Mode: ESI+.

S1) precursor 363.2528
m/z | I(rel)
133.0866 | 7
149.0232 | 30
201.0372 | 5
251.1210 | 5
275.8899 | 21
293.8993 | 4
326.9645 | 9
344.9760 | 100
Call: Best ion formula, uncertain: C22H35O4+. A better scan would help confirm this. Much of the strong signal is not assigned to this ion. tR 2.5 min.

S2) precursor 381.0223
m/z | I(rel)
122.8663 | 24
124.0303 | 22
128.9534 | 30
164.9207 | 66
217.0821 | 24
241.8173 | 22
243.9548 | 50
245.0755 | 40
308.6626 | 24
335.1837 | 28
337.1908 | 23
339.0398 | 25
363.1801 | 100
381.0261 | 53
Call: Unassigned. tR 2.8 min.

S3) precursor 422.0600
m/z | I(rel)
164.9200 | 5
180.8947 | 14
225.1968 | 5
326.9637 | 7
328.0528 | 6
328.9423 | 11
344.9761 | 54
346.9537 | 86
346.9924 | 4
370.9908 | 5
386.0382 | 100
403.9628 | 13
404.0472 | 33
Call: Ranked ion formulas (unconfirmed): C19H21BrNO5+, score 0.08. Precursor loses 2 H2O to 386.0382. tR 5.0 min.

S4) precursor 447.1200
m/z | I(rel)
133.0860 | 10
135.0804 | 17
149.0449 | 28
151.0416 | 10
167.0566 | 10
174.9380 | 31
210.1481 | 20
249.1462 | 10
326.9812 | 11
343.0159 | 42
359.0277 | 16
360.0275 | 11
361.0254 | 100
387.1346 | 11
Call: Low-mass fragments fit 135.0804 C9H11O+, 133.0860 C6H13O3+. tR 4.7 min.

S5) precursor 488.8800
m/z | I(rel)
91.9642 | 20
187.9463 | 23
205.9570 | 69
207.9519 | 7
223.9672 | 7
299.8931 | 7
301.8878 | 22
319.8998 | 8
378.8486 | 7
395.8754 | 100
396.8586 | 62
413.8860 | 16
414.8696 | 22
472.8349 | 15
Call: Reads as inorganic or metal-containing ion. (p = 0.80). tR 5.4 min.

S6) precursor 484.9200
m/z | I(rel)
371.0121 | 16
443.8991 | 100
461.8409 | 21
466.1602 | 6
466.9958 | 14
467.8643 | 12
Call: Reads as inorganic or metal-containing ion. (p = 0.65). tR 5.2 min.

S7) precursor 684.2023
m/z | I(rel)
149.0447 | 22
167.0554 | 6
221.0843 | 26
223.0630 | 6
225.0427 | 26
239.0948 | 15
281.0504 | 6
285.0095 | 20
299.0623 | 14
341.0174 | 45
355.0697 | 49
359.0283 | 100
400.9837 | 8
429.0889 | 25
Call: Reads as siloxane background ion. (p = 0.95). tR 4.6 min.

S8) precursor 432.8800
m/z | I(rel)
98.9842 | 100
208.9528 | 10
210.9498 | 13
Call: Reads as inorganic or metal-containing ion. (p = 0.80). tR 3.3 min.

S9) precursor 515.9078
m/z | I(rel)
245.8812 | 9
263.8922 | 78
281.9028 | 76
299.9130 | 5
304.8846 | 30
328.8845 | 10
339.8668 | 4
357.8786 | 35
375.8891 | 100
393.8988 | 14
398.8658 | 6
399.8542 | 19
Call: Reads as inorganic or metal-containing ion. (p = 0.80). tR 5.2 min.

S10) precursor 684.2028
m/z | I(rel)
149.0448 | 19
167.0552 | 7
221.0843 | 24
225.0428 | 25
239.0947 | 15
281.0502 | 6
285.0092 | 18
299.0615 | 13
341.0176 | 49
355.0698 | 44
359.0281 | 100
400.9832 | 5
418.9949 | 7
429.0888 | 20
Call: Reads as siloxane background ion. (p = 0.95). tR 3.6 min.

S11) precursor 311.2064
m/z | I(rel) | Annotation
95.0857 | 7 | C7H11+
99.0806 | 7 | C6H11O+
101.0600 | 5 | C5H9O2+
103.0754 | 25 | C5H11O2+
121.1012 | 5 | C9H13+
133.0859 | 100 | C6H13O3+
143.1071 | 4 | C8H15O2+
147.1015 | 16 | C7H15O3+
161.0945 | 5 | 
165.0912 | 10 | C10H13O2+
177.1115 | 4 | C8H17O4+
263.1604 | 6 | 
268.9935 | 4 | 
282.9934 | 6 | 
Call: Likely formula C14H30O7 ([M+H]+, ion C14H31O7+). Likely class: Organooxygen compounds. (p = 0.85). tR 4.4 min.
Structure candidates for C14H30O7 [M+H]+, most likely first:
COCCOCCOCCOCCOCCOCCOC (0.24)
OCCCOCCOCCOCCOCCOCCCO (0.06)
CC(O)COC(C)COCCOCCOCCOCCO (in silico) (0.03)
CC(O)COCCOCCOCCOCCOCC(C)O (in silico) (0.03)
something else (0.64)

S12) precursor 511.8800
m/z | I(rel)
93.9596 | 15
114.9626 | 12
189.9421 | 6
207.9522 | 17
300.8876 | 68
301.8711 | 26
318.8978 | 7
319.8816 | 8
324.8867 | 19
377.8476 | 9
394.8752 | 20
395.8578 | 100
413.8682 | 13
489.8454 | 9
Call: Reads as inorganic or metal-containing ion. (p = 0.80). tR 5.3 min.

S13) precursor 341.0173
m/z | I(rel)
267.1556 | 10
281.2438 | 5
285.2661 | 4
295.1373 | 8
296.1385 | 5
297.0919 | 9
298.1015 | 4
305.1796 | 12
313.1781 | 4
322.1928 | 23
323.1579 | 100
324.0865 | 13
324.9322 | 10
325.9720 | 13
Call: Reads as inorganic or metal-containing ion. A better scan would help confirm this. (p = 0.78). tR 3.5 min.

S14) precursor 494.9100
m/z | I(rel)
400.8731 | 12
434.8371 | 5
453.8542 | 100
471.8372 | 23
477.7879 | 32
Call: Reads as inorganic or metal-containing ion. A better scan would help confirm this. (p = 0.78). tR 5.3 min.

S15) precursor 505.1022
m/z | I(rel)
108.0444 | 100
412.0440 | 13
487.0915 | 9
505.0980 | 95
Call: Ranked ion formulas (unconfirmed): C29H17N2O7+, score 0.16. Low-mass fragments fit 108.0444 C6H6NO+. tR 2.8 min.

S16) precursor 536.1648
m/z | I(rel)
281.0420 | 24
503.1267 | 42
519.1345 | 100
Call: Reads as siloxane background ion. A better scan would help confirm this. (p = 0.93). tR 3.4 min.

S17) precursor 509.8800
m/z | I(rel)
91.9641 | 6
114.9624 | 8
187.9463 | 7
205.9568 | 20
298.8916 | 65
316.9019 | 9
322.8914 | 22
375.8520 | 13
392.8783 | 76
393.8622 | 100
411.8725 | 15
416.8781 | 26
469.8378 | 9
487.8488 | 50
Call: Reads as inorganic or metal-containing ion. (p = 0.80). tR 5.2 min.

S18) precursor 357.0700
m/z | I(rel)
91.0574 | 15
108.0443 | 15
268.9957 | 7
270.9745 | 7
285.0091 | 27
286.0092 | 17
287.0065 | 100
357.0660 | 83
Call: Ranked ion formulas (unconfirmed): C18H14FN2O3S+, score 0.15. Low-mass fragments fit 108.0443 C6H6NO+. tR 4.0 min.

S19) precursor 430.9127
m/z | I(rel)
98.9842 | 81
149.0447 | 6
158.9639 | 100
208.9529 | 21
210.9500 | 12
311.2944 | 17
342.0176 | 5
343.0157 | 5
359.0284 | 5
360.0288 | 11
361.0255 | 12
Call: Reads as metal adduct ion. (p = 0.62). tR 3.7 min.

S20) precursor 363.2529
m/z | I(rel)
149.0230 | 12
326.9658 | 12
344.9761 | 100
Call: Best ion formula, uncertain: C22H35O4+. A better scan would help confirm this. Much of the strong signal is not assigned to this ion. tR 4.7 min.

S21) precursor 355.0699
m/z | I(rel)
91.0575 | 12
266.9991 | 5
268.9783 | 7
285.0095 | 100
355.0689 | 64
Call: Reads as siloxane background ion. (p = 0.95). tR 3.2 min.

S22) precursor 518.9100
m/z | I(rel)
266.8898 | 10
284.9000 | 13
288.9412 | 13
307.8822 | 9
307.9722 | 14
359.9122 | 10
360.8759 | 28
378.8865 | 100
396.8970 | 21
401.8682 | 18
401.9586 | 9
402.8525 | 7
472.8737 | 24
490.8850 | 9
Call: Reads as inorganic or metal-containing ion. (p = 0.80). tR 5.4 min.

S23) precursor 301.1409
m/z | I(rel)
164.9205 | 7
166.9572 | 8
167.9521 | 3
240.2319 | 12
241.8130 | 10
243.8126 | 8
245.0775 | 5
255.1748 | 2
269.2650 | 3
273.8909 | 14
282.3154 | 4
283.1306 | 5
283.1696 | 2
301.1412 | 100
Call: Best ion formula, uncertain: C16H22NaO4+. tR 2.2 min.

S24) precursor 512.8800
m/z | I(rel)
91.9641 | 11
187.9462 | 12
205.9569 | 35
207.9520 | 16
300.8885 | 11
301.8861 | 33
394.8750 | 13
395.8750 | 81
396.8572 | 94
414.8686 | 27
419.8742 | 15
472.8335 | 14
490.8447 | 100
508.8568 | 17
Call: Reads as inorganic or metal-containing ion. (p = 0.80). tR 5.3 min.

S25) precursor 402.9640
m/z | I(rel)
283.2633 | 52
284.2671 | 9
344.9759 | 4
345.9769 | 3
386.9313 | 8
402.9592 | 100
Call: Reads as inorganic or metal-containing ion. A better scan would help confirm this. (p = 0.69). tR 4.1 min.

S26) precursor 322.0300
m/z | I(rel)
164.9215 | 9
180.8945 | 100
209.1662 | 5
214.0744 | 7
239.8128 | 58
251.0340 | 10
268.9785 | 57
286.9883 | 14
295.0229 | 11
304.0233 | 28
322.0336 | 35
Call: Reads as inorganic or metal-containing ion. (p = 0.65). tR 4.8 min.

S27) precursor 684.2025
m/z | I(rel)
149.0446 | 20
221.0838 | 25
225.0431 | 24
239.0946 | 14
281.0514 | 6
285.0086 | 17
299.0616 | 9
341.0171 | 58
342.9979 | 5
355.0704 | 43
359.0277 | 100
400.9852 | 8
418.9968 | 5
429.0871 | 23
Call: Reads as siloxane background ion. (p = 0.95). tR 2.6 min.

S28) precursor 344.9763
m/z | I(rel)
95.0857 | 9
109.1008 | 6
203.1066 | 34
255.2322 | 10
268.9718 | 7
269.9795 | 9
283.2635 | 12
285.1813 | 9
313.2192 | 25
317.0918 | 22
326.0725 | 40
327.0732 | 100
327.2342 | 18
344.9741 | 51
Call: Low-mass fragments fit 109.1008 C8H13+, 95.0857 C7H11+. tR 3.5 min.

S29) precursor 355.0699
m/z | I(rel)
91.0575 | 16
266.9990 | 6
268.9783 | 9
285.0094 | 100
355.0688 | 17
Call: Reads as siloxane background ion. (p = 0.95). tR 4.2 min.

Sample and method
Organism or sample type: Homo sapiens
MS platform: LTQ Orbitrap Velos
Preparation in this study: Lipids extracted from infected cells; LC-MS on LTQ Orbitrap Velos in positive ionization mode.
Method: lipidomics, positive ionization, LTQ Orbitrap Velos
Material: cells
Time: 48 h post-infection
Strain: 2B4
Dose: MOI 5
Treatment: icSARS-CoV delta ORF6 mutant infection
Title: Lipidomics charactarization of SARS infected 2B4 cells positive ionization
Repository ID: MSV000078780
